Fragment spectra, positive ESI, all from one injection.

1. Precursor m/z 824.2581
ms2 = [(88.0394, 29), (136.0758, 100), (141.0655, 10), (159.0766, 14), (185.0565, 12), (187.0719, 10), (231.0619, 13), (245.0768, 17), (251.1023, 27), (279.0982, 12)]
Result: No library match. No confident formula. Small ions: 159.0766 C6H11N2O3+, 141.0655 C6H9N2O2+, 136.0758 C8H10NO+, 88.0394 C3H6NO2+. Commonly read as 136.0758 (tyrosine immonium), though other structures fit. Observed at 164 s.

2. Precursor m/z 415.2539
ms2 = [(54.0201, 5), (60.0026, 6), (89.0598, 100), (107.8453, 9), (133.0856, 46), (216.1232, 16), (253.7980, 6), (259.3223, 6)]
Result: [M+H]+ of C18H38O10, probably Nonaethylene glycol, OCCOCCOCCOCCOCCOCCOCCOCCOCCO. Observed at 159 s.
Fragment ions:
  133.0856 C6H13O3+
  89.0598 C4H9O2+
Possible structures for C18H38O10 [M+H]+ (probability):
  71% Nonaethylene glycol, OCCOCCOCCOCCOCCOCCOCCOCCOCCO
  29% none of these

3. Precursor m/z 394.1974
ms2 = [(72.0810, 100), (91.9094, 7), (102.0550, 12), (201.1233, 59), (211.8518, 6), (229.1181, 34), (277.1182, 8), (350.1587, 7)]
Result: [M+H]+ of C19H27N3O6; a weak lead is Val-Glu-Phe, CC(C)C(N)C(=O)NC(CCC(=O)O)C(=O)NC(Cc1ccccc1)C(=O)O or something close to it. Class: Carboxylic acids and derivatives. Observed at 156 s.
Fragment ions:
  350.1587 C18H24NO6+ (CH4N2 lost)
  277.1182 C14H17N2O4+
  229.1181 C10H17N2O4+
  201.1233 C9H17N2O3+
  102.0550 C4H8NO2+
  72.0810 C4H10N+
Possible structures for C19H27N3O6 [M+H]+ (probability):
  66% Val-Glu-Phe, CC(C)C(N)C(=O)NC(CCC(=O)O)C(=O)NC(Cc1ccccc1)C(=O)O
  34% none of these

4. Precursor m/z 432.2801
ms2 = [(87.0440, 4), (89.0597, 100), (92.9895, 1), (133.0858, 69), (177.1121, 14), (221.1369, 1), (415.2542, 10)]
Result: [M+NH4]+ of C18H38O10, probably Nonaethylene glycol, OCCOCCOCCOCCOCCOCCOCCOCCOCCO. Class: Organooxygen compounds. Observed at 158 s.
Fragment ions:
  415.2542 C18H39O10+ (NH3 lost)
  177.1121 C8H17O4+
  133.0858 C6H13O3+
  89.0597 C4H9O2+
Possible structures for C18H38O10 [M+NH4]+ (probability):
  88% Nonaethylene glycol, OCCOCCOCCOCCOCCOCCOCCOCCOCCO
  12% none of these

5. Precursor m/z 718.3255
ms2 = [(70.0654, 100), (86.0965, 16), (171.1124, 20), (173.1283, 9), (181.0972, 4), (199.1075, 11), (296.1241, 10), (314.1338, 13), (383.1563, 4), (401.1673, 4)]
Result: Ion C29H48N7O14+, likely [M+H]+ of C29H47N7O14; structure open. Observed at 163 s.
Fragment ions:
  314.1338 C13H20N3O6+
  199.1075 C9H15N2O3+
  181.0972 C9H13N2O2+
  173.1283 C8H17N2O2+
  171.1124 C8H15N2O2+
  86.0965 C5H12N+
  70.0654 C4H8N+

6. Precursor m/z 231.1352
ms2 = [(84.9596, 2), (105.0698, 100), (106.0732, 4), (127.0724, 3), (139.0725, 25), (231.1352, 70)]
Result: [M+H]+ of C11H14N6; best candidate, uncertain: 2-N-[(2-methylphenyl)methyl]-1,3,5-triazine-2,4,6-triamine, Cc1ccccc1CNc1nc(N)nc(N)n1. Class: Benzene and substituted derivatives. Observed at 161 s.
Possible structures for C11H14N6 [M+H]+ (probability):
  51% 2-N-[(2-methylphenyl)methyl]-1,3,5-triazine-2,4,6-triamine, Cc1ccccc1CNc1nc(N)nc(N)n1
  4% 2-N-[(4-methylphenyl)methyl]-1,3,5-triazine-2,4,6-triamine, Cc1ccc(CNc2nc(N)nc(N)n2)cc1
  45% none of these

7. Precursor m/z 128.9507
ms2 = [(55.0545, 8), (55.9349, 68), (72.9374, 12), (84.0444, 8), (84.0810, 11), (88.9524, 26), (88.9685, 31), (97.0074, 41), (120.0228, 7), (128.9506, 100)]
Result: Reads as inorganic or metal-containing ion. Observed at 162 s.

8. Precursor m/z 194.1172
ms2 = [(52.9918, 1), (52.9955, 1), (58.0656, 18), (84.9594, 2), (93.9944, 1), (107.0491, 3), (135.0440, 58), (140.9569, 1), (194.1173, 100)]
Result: [M]+ of C11H16NO2; best candidate, uncertain: (4-carboxyphenyl)methyl-trimethylazanium, C[N+](C)(C)Cc1ccc(C(=O)O)cc1. Observed at 161 s.
Fragment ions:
  194.1173 precursor
  135.0440 C8H7O2+ (C3H9N lost)
  107.0491 C7H7O+ (C4H9NO lost)
  58.0656 C3H8N+
Possible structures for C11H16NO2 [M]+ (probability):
  58% (4-carboxyphenyl)methyl-trimethylazanium, C[N+](C)(C)Cc1ccc(C(=O)O)cc1
  6% (3-carboxyphenyl)methyl-trimethylazanium, C[N+](C)(C)Cc1cccc(C(=O)O)c1
  36% none of these

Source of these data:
Organism or sample type: Mus musculus
Acquired on: Q Exactive
Preparation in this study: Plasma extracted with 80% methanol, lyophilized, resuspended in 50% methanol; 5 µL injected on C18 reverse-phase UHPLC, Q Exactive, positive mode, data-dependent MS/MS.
Run details: setting: chronic disruption of rhythms; treatment: heat-killed Mycobacterium vaccae immunization; strain: C57BL/6N; time: day 64; method: C18 reverse phase, positive mode, Q Exactive; latitude and longitude as deposited: 40.10 N, 107.25 W; social defeat: no (home cage control); material: blood plasma
Dataset: ONR Primary - plasma
